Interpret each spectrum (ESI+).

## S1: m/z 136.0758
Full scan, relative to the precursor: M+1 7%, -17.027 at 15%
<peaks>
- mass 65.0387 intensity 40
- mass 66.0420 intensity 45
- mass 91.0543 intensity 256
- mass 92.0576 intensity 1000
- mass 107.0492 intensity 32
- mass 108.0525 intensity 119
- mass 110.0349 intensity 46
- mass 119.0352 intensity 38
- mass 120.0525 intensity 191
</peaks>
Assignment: The ion is C8H10NO+. May be an in-source fragment. Much of the strong signal is not assigned to this ion. It comes off at 128 s. Collision energy 35.

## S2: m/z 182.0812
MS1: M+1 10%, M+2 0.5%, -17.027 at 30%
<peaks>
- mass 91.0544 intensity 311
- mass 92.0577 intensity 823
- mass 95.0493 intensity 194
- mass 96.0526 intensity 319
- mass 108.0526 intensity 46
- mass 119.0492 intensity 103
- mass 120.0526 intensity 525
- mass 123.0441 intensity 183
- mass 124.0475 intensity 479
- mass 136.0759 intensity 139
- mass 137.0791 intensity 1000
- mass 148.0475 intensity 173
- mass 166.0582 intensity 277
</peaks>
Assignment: The ion is C9H12NO3+. Much of the strong signal is not assigned to this ion. It comes off at 127 s. Collision energy 35.

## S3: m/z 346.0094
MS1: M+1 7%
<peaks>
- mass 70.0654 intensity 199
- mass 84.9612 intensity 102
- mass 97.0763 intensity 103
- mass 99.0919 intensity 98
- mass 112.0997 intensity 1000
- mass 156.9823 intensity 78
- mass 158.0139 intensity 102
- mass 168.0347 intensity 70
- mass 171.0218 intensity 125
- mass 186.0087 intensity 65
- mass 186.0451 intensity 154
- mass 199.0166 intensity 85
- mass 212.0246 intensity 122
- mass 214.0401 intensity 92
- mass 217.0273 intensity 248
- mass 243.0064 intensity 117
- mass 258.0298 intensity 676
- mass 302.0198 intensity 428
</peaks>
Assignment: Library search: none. No formula scored well. Losses from the precursor: CO2 to 302.0198. Low-mass fragments fit 99.0919 C5H11N2+, 97.0763 C5H9N2+, 70.0654 C4H8N+. It comes off at 126 s. Collision energy 35.

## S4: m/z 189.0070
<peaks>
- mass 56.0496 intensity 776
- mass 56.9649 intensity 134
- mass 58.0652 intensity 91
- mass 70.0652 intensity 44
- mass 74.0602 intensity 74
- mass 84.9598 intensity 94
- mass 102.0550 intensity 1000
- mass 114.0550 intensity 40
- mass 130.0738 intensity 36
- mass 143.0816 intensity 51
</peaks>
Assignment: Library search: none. No formula scored well. Low-mass fragments fit 56.0496 C3H6N+. The spectrum may be mixed. It comes off at 129 s. Collision energy 35.

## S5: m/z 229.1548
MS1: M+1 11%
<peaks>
- mass 58.0652 intensity 119 annotation C3H8N+
- mass 59.0730 intensity 35
- mass 60.0808 intensity 135 annotation C3H10N+
- mass 70.0652 intensity 851 annotation C4H8N+
- mass 96.0808 intensity 50 annotation C6H10N+
- mass 114.0549 intensity 90 annotation C5H8NO2+
- mass 114.0913 intensity 43 annotation C6H12NO+
- mass 124.0756 intensity 58 annotation C7H10NO+
- mass 142.0862 intensity 632 annotation C7H12NO2+ (C4H9NO lost)
- mass 229.1548 intensity 1000 annotation C11H21N2O3+ (precursor)
</peaks>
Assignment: [M]+ of C11H21N2O3; best candidate, uncertain: Tmap, CC(C(=O)N1CCCC1C(=O)[O-])[N+](C)(C)C. Class: Carboxylic acids and derivatives. It comes off at 129 s. Collision energy 35.
Ranked candidates for C11H20N2O3 [M]+: Tmap, CC(C(=O)N1CCCC1C(=O)[O-])[N+](C)(C)C, p=0.70 | none of these, p=0.30

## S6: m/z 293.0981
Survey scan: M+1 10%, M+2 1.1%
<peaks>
- mass 60.0445 intensity 72 annotation C2H6NO+
- mass 74.0601 intensity 159 annotation C3H8NO+
- mass 75.0635 intensity 64
- mass 86.0601 intensity 255 annotation C4H8NO+
- mass 87.0635 intensity 158
- mass 88.0394 intensity 122 annotation C3H6NO2+
- mass 89.0428 intensity 51
- mass 102.0550 intensity 83 annotation C4H8NO2+
- mass 103.0584 intensity 52
- mass 114.0550 intensity 157 annotation C5H8NO2+
- mass 115.0584 intensity 131
- mass 132.0656 intensity 835 annotation C5H10NO3+
- mass 133.0690 intensity 734
- mass 160.0605 intensity 812 annotation C6H10NO4+ (*CCN(CC(=O)O)CC(=O)O)
- mass 161.0639 intensity 1000
</peaks>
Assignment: Likely EDTA, O=C(O)CN(CCN(CC(=O)O)CC(=O)O)CC(=O)O (C10H16N2O8, [M+H]+). Class: Carboxylic acids and derivatives. It comes off at 128 s. Collision energy 35.
Ranked candidates for C10H16N2O8 [M+H]+: EDTA, O=C(O)CN(CCN(CC(=O)O)CC(=O)O)CC(=O)O, p=0.90 | none of these, p=0.10

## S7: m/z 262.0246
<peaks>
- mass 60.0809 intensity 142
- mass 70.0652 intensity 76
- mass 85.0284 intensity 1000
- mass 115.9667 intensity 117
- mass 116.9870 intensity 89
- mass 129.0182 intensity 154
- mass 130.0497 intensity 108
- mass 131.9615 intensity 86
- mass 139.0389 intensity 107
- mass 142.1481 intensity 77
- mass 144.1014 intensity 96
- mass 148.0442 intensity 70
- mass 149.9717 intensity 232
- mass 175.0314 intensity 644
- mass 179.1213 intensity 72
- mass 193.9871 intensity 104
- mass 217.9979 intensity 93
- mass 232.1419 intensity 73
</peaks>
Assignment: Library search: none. No formula scored well. Low-mass fragments fit 60.0809 C3H10N+. The spectrum may be mixed. It comes off at 122 s. Collision energy 35.

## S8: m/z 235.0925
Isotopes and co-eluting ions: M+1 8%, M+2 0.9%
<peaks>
- mass 56.0496 intensity 630 annotation C3H6N+
- mass 60.0445 intensity 33
- mass 74.0601 intensity 84 annotation C3H8NO+
- mass 86.0601 intensity 121 annotation C4H8NO+
- mass 88.0394 intensity 56 annotation C3H6NO2+
- mass 102.0550 intensity 1000 annotation C4H8NO2+ (*CCNCC(=O)O)
- mass 114.0550 intensity 71 annotation C5H8NO2+
- mass 132.0655 intensity 331 annotation C5H10NO3+
- mass 160.0604 intensity 261 annotation C6H10NO4+ (*CCN(CC(=O)O)CC(=O)O)
- mass 189.0870 intensity 119 annotation C7H13N2O4+ (CH2O2 lost)
- mass 217.0820 intensity 57 annotation C8H13N2O5+ (H2O lost)
- mass 235.0925 intensity 107 annotation C8H15N2O6+ (precursor)
</peaks>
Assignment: Likely Ethylenediaminetriacetic acid, O=C(O)CNCCN(CC(=O)O)CC(=O)O (C8H14N2O6, [M+H]+). Class: Carboxylic acids and derivatives. It comes off at 124 s. Collision energy 35.
Ranked candidates for C8H14N2O6 [M+H]+: Ethylenediaminetriacetic acid, O=C(O)CNCCN(CC(=O)O)CC(=O)O, p=0.71 | none of these, p=0.29

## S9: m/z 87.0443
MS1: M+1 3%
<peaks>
- mass 59.0492 intensity 108 annotation C3H7O+ (CO lost)
- mass 69.0335 intensity 193 annotation C4H5O+ (H2O lost)
- mass 69.0699 intensity 139
- mass 87.0441 intensity 1000 annotation C4H7O2+ (precursor)
</peaks>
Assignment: Ion C4H7O2+, likely [M+H]+ of C4H6O2; structure open. This scan alone may not settle the call. It comes off at 124 s. Collision energy 35.
Ranked candidates for C4H6O2 [M+H]+: gamma-Butyrolactone, O=C1CCCO1, p=0.29 | CC(=O)C(C)=O, p=0.06 | Crotonic acid, CC=CC(=O)O, p=0.05 | none of these, p=0.60

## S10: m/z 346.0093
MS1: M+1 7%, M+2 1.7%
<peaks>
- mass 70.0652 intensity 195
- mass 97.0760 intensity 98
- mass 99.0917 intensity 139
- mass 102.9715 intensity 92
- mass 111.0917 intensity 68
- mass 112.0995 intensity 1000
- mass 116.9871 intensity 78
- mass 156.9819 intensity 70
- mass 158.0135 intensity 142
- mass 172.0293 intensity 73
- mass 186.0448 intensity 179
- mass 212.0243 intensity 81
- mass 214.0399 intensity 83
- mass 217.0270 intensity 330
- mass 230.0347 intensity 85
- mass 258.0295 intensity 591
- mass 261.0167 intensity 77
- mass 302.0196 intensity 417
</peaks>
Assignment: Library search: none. No formula scored well. Losses from the precursor: CO2 to 302.0196. Low-mass fragments fit 111.0917 C6H11N2+, 99.0917 C5H11N2+, 97.0760 C5H9N2+, 70.0652 C4H8N+. It comes off at 123 s. Collision energy 35.

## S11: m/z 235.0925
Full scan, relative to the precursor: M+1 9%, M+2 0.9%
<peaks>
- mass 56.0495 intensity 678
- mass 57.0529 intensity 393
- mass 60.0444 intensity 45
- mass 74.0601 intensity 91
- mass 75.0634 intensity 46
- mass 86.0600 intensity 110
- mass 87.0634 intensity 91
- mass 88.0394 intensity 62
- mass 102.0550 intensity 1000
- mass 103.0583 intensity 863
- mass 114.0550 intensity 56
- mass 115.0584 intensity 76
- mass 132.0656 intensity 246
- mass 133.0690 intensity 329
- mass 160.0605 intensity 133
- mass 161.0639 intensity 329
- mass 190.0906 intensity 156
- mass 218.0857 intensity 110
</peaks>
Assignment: [M+H]+ of C8H14N2O6; best candidate, uncertain: Ethylenediaminetriacetic acid, O=C(O)CNCCN(CC(=O)O)CC(=O)O. Much of the strong signal is not assigned to this ion. It comes off at 129 s. Collision energy 35.

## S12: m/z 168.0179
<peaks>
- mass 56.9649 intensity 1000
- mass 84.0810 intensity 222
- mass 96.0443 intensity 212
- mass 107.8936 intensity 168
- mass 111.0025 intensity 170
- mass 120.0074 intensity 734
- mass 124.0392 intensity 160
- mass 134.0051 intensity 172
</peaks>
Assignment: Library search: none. No formula scored well. It comes off at 121 s. Collision energy 35.

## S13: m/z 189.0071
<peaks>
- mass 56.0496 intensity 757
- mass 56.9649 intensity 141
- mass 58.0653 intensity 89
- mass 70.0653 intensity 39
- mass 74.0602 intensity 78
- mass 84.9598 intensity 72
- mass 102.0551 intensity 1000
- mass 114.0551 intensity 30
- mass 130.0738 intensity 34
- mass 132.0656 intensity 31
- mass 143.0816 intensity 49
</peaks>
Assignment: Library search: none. No formula scored well. Low-mass fragments fit 56.0496 C3H6N+. The spectrum may be mixed. It comes off at 126 s. Collision energy 35.

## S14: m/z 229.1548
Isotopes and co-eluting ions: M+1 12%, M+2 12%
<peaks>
- mass 58.0652 intensity 126 annotation C3H8N+
- mass 59.0730 intensity 35
- mass 60.0809 intensity 136 annotation C3H10N+
- mass 70.0652 intensity 803 annotation C4H8N+
- mass 96.0808 intensity 53 annotation C6H10N+
- mass 114.0550 intensity 103 annotation C5H8NO2+
- mass 114.0914 intensity 43 annotation C6H12NO+
- mass 124.0757 intensity 58 annotation C7H10NO+
- mass 142.0863 intensity 628 annotation C7H12NO2+ (C4H9NO lost)
- mass 229.1548 intensity 1000 annotation C11H21N2O3+ (precursor)
</peaks>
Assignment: [M]+ of C11H21N2O3; best candidate, uncertain: Tmap, CC(C(=O)N1CCCC1C(=O)[O-])[N+](C)(C)C. Class: Carboxylic acids and derivatives. It comes off at 123 s. Collision energy 35.
Ranked candidates for C11H20N2O3 [M]+: Tmap, CC(C(=O)N1CCCC1C(=O)[O-])[N+](C)(C)C, p=0.69 | none of these, p=0.31

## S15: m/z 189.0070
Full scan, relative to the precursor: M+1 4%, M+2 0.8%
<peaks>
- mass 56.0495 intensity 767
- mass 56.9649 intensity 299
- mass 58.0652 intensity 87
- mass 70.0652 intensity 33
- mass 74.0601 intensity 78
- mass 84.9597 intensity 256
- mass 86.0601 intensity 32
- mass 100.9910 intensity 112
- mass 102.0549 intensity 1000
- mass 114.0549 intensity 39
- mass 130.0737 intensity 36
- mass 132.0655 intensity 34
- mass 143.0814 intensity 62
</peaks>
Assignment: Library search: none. No formula scored well. Losses from the precursor: C5H8O4 to 56.9649. Low-mass fragments fit 56.0495 C3H6N+. It comes off at 121 s. Collision energy 35.

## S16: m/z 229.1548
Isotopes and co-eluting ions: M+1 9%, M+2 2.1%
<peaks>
- mass 58.0652 intensity 115 annotation C3H8N+
- mass 59.0731 intensity 27
- mass 60.0809 intensity 132 annotation C3H10N+
- mass 70.0652 intensity 835 annotation C4H8N+
- mass 96.0808 intensity 49 annotation C6H10N+
- mass 114.0550 intensity 97 annotation C5H8NO2+
- mass 114.0914 intensity 44 annotation C6H12NO+
- mass 124.0757 intensity 66 annotation C7H10NO+
- mass 142.0862 intensity 613 annotation C7H12NO2+ (C4H9NO lost)
- mass 229.1548 intensity 1000 annotation C11H21N2O3+ (precursor)
</peaks>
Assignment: [M]+ of C11H21N2O3; best candidate, uncertain: Tmap, CC(C(=O)N1CCCC1C(=O)[O-])[N+](C)(C)C. Class: Carboxylic acids and derivatives. It comes off at 126 s. Collision energy 35.
Ranked candidates for C11H20N2O3 [M]+: Tmap, CC(C(=O)N1CCCC1C(=O)[O-])[N+](C)(C)C, p=0.70 | none of these, p=0.30

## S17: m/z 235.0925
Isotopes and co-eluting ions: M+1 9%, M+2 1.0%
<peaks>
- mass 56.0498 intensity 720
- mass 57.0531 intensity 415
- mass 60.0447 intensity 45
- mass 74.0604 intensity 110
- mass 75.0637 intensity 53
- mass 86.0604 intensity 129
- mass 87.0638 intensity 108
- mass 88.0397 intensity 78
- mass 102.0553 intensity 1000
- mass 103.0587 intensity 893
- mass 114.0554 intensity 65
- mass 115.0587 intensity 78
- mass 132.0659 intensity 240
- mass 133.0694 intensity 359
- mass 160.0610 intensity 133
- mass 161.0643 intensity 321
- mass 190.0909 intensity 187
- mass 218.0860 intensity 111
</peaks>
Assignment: [M+H]+ of C8H14N2O6; best candidate, uncertain: Ethylenediaminetriacetic acid, O=C(O)CNCCN(CC(=O)O)CC(=O)O. It comes off at 121 s. Collision energy 35.

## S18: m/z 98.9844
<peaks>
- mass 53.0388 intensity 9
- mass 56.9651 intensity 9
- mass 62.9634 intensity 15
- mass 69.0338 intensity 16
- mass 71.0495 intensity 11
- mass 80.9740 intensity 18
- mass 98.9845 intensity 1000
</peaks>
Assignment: Reads as inorganic or metal-containing ion. It comes off at 123 s. Collision energy 35.

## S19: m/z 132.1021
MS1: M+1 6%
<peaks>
- mass 69.0702 intensity 66 annotation C5H9+ (CH5NO2 lost)
- mass 86.0968 intensity 1000 annotation C5H12N+ (CH2O2 lost)
</peaks>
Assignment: Tentatively Isoleucine, CCC(C)C(N)C(=O)O or a related isomer (C6H13NO2, [M+H]+). Class: Carboxylic acids and derivatives. It comes off at 128 s. Collision energy 35.
Ranked candidates for C6H13NO2 [M+H]+: Isoleucine, CCC(C)C(N)C(=O)O, p=0.53 | Leucine, CC(C)CC(N)C(=O)O, p=0.09 | Norleucine, CCCCC(N)C(=O)O, p=0.03 | none of these, p=0.35

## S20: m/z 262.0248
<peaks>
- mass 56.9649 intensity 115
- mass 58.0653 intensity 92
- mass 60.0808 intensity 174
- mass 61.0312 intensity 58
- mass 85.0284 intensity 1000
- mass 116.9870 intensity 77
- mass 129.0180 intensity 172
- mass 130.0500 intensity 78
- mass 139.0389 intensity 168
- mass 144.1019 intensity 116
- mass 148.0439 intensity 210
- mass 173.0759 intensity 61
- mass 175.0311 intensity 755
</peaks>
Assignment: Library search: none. No formula scored well. Low-mass fragments fit 60.0808 C3H10N+, 58.0653 C3H8N+. It comes off at 125 s. Collision energy 35.

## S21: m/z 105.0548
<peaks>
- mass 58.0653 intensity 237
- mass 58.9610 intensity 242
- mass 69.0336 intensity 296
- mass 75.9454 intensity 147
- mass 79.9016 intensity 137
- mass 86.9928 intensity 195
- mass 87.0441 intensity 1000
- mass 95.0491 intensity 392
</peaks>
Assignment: The ion is C4H9O3+. This ion alone may not settle the call. It comes off at 123 s. Collision energy 35.

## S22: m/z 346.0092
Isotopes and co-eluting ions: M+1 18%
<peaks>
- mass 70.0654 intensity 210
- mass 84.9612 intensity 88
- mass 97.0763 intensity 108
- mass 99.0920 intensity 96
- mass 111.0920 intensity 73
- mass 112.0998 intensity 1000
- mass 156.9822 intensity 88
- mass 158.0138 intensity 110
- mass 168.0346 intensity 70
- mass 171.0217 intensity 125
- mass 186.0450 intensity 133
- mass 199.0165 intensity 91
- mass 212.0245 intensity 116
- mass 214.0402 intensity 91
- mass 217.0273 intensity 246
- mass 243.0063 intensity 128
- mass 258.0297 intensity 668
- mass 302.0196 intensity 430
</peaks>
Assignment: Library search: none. No formula scored well. Losses from the precursor: CO2 to 302.0196. Low-mass fragments fit 111.0920 C6H11N2+, 99.0920 C5H11N2+, 97.0763 C5H9N2+, 70.0654 C4H8N+. It comes off at 129 s. Collision energy 35.

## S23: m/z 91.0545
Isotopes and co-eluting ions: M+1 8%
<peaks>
- mass 63.0230 intensity 32 annotation C5H3+ (C2H4 lost)
- mass 65.0386 intensity 355 annotation C5H5+ (C2H2 lost)
- mass 71.0717 intensity 17
- mass 77.9804 intensity 14
- mass 91.0543 intensity 1000 annotation C7H7+ (precursor)
</peaks>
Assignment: Ion formula probably C7H7+. It comes off at 130 s. Collision energy 35.

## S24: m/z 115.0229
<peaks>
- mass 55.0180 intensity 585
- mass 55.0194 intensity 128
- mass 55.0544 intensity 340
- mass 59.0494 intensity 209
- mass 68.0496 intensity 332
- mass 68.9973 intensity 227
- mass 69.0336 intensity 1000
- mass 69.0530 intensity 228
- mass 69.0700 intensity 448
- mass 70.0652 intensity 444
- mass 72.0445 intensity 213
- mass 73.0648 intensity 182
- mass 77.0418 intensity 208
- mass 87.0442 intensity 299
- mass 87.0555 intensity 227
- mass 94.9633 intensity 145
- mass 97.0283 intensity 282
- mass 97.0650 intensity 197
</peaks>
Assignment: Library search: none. No formula scored well. Low-mass fragments fit 69.0336 C4H5O+, 55.0544 C4H7+, 55.0180 C3H3O+. The spectrum may be mixed. It comes off at 122 s. Collision energy 35.

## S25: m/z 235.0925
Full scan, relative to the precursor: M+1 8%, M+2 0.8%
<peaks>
- mass 56.0497 intensity 585 annotation C3H6N+
- mass 60.0446 intensity 34
- mass 74.0603 intensity 84 annotation C3H8NO+
- mass 86.0603 intensity 115 annotation C4H8NO+
- mass 88.0395 intensity 51 annotation C3H6NO2+
- mass 102.0552 intensity 1000 annotation C4H8NO2+ (*CCNCC(=O)O)
- mass 114.0552 intensity 65 annotation C5H8NO2+
- mass 132.0657 intensity 332 annotation C5H10NO3+
- mass 160.0606 intensity 265 annotation C6H10NO4+ (*CCN(CC(=O)O)CC(=O)O)
- mass 189.0871 intensity 121 annotation C7H13N2O4+ (CH2O2 lost)
- mass 217.0821 intensity 60 annotation C8H13N2O5+ (H2O lost)
- mass 235.0926 intensity 111 annotation C8H15N2O6+ (precursor)
</peaks>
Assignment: Likely Ethylenediaminetriacetic acid, O=C(O)CNCCN(CC(=O)O)CC(=O)O (C8H14N2O6, [M+H]+). Class: Carboxylic acids and derivatives. It comes off at 126 s. Collision energy 35.
Ranked candidates for C8H14N2O6 [M+H]+: Ethylenediaminetriacetic acid, O=C(O)CNCCN(CC(=O)O)CC(=O)O, p=0.71 | none of these, p=0.29

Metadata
MS platform: Thermo Orbitrap ID-X tribrid
Sample: run type: pooled QC; chromatography: Reversed phase; Thermo Accucore C18 (100 2.1mm, 2.6um); material: Blood (plasma)
Data set: Metabolomics of COVID patients
